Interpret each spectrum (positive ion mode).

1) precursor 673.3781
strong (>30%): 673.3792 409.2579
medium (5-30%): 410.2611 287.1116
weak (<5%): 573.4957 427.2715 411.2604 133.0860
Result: Fragment formulas: 409.2579 C21H38NaO6+, 287.1116 C11H20NaO7+, 133.0860 C6H13O3+. C32H58NaO13+; most likely C32H58O13 as [M+Na]+. No structure assigned. Confidence 0.76. RT = 470 s

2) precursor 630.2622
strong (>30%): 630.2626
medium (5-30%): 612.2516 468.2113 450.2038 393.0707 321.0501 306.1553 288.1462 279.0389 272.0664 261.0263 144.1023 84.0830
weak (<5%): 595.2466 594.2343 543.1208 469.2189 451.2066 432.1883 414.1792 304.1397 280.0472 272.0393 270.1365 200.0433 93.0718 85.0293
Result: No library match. No formula scored well. Mass differences fit H2O to 612.2516, C6H10O5 to 468.2113, C12H20O10 to 306.1553. Fragments with one fitting formula: 85.0293 C4H5O2+. RT = 328 s

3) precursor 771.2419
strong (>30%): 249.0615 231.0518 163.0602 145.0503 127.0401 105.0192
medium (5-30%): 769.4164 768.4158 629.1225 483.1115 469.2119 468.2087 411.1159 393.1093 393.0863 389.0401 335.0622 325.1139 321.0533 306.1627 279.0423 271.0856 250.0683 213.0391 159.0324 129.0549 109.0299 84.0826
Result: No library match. No formula scored well. Fragments with one fitting formula: 109.0299 C6H5O2+, 105.0192 C3H5O4+. RT = 317 s

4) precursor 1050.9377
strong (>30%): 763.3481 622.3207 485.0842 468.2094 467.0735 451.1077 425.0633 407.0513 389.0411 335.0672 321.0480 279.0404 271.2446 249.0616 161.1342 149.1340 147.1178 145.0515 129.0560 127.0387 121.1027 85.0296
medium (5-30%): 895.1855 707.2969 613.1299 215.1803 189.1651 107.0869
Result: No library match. No formula scored well. Fragments with one fitting formula: 161.1342 C12H17+, 149.1340 C11H17+, 147.1178 C11H15+, 129.0560 C6H9O3+, 121.1027 C9H13+, 107.0869 C8H11+, 85.0296 C4H5O2+. RT = 335 s

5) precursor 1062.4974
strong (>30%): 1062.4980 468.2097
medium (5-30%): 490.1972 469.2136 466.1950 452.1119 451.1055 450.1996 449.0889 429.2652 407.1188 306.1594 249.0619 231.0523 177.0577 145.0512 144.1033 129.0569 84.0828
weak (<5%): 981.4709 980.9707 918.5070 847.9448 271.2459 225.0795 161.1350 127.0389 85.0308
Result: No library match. No formula scored well. Fragments with one fitting formula: 144.1033 C7H14NO2+. RT = 323 s

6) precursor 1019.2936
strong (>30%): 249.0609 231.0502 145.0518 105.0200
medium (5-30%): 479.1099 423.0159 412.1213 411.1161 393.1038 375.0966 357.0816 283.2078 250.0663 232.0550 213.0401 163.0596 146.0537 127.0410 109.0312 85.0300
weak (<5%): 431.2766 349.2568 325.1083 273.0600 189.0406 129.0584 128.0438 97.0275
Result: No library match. No formula scored well. Fragments with one fitting formula: 105.0200 C3H5O4+, 85.0300 C4H5O2+. RT = 340 s

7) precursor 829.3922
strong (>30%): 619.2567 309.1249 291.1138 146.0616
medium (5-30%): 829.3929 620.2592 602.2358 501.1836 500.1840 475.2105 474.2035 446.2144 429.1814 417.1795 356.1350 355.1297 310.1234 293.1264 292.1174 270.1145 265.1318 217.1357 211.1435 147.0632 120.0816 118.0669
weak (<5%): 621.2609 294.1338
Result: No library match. No formula scored well. Fragments with one fitting formula: 120.0816 C8H10N+, 118.0669 C8H8N+. Possible markers: 120.0816 (phenylalanine immonium). RT = 362 s

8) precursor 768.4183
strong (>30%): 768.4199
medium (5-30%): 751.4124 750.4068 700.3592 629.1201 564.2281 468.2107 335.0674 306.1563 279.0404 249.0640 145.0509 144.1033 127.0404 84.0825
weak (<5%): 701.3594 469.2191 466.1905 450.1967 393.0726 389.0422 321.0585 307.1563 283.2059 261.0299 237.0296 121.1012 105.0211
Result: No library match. No formula scored well. Mass differences fit H2O to 750.4068, C5H8 to 700.3592. Fragments with one fitting formula: 144.1033 C7H14NO2+, 127.0404 C6H7O3+, 121.1012 C9H13+. RT = 315 s

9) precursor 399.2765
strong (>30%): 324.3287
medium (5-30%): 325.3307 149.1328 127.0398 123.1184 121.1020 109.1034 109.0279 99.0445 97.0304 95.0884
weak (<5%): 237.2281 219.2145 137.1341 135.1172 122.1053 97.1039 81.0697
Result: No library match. No formula scored well. Fragments with one fitting formula: 149.1328 C11H17+, 123.1184 C9H15+, 121.1020 C9H13+. RT = 466 s

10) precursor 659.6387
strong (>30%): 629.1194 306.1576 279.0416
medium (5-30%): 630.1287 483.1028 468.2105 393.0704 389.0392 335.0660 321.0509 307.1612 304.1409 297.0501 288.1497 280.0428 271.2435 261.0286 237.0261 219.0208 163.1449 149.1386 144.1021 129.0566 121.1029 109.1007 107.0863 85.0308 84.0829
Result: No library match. No formula scored well. Fragments with one fitting formula: 163.1449 C7H19N2O2+, 121.1029 C9H13+, 107.0863 C8H11+. RT = 330 s

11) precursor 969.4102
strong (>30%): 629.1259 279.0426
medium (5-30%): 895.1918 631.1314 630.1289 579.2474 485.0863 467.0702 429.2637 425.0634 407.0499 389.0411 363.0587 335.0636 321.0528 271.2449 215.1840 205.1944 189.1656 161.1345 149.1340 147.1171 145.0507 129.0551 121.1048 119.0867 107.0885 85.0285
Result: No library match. No formula scored well. Fragments with one fitting formula: 161.1345 C12H17+, 149.1340 C11H17+, 147.1171 C11H15+, 119.0867 C9H11+, 85.0285 C4H5O2+. RT = 343 s

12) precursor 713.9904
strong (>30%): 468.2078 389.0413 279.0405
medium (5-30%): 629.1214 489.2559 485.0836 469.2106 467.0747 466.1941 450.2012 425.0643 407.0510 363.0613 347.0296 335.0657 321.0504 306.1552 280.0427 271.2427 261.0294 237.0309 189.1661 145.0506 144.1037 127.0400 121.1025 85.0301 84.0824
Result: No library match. No formula scored well. Fragments with one fitting formula: 144.1037 C7H14NO2+, 121.1025 C9H13+. RT = 323 s

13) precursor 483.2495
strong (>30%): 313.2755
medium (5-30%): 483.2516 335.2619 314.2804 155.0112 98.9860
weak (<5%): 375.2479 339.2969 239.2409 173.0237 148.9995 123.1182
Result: Peaks explained: 335.2619 C21H35O3+, 313.2755 C19H37O3+. C23H41NaO7P+; most likely C23H41O7P as [M+Na]+. No structure assigned. Class: Glycerophospholipids. Confidence 0.81. RT = 430 s.
Ranked candidates for C23H41O7P [M+Na]+: CCC=CCC=CCC=CCCCCCCCC(=O)OCC(O)COP(=O)(O)OCC 0.49; something else 0.51

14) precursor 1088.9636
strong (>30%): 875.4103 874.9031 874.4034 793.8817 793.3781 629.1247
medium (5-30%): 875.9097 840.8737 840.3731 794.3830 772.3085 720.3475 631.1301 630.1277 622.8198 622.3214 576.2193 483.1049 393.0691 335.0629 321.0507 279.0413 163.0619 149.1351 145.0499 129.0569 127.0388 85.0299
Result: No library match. No formula scored well. Fragments with one fitting formula: 85.0299 C4H5O2+. RT = 322 s

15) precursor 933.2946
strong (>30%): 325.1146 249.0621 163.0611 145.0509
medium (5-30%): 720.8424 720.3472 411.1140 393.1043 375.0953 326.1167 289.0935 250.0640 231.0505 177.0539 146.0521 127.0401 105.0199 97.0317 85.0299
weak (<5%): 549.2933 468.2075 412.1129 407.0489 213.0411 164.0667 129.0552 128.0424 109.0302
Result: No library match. No formula scored well. Fragments with one fitting formula: 105.0199 C3H5O4+, 85.0299 C4H5O2+. RT = 322 s

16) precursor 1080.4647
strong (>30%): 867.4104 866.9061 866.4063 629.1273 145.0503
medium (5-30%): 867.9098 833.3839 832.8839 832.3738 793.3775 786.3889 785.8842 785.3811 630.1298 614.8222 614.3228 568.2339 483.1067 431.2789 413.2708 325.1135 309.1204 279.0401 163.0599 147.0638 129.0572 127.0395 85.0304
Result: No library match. No formula scored well. RT = 336 s

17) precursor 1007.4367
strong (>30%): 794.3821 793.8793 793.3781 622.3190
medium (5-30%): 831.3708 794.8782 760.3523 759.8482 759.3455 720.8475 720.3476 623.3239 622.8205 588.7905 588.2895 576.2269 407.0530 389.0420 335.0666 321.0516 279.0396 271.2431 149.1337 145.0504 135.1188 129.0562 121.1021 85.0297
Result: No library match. No formula scored well. Fragments with one fitting formula: 149.1337 C11H17+, 129.0562 C6H9O3+, 121.1021 C9H13+, 85.0297 C4H5O2+. RT = 333 s

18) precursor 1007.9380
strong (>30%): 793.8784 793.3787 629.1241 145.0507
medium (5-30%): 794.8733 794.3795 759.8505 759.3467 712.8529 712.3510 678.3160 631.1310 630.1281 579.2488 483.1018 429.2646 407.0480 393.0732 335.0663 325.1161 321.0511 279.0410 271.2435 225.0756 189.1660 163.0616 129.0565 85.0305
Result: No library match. No formula scored well. Fragments with one fitting formula: 129.0565 C6H9O3+. RT = 328 s

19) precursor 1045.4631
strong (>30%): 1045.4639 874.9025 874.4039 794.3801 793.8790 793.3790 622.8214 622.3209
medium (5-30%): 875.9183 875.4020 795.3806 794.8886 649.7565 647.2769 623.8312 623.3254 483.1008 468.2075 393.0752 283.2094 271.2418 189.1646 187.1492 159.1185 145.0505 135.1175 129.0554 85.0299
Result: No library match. No formula scored well. Fragments with one fitting formula: 159.1185 C12H15+, 135.1175 C10H15+, 85.0299 C4H5O2+. RT = 320 s

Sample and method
Source given for the study: food metagenome
Mass spectrometer: maXis
Preparation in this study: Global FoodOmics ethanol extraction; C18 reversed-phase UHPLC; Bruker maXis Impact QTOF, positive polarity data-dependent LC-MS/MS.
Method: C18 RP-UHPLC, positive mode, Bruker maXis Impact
Extract: ethanol
Setting: food
Material: bell pepper, orange
Food type: Pepper_sweet_red_raw
Title: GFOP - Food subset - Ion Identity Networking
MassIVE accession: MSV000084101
